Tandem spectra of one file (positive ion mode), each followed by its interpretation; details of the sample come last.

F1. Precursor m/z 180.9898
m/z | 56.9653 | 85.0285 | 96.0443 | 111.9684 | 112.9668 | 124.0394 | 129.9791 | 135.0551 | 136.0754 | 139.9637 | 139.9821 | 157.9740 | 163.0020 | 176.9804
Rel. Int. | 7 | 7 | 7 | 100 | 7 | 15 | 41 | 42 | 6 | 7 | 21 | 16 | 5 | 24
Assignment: Reads as inorganic or metal-containing ion. Confidence 0.80. RT = 1.1 min

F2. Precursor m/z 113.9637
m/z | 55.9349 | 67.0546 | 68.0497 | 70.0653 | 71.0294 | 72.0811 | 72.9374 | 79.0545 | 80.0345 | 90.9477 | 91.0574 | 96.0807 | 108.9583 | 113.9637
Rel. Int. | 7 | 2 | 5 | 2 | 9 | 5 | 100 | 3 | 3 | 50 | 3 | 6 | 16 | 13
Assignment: Likely iron adduct ion: FeC2H4NO+. Confidence 0.97. RT = 1.1 min

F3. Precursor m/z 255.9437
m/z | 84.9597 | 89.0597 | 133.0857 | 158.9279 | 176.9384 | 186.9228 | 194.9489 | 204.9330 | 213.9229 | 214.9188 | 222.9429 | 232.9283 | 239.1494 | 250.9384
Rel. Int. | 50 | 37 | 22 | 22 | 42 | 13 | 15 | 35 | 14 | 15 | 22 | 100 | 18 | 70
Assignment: Reads as inorganic or metal-containing ion. Confidence 0.80. RT = 1.1 min
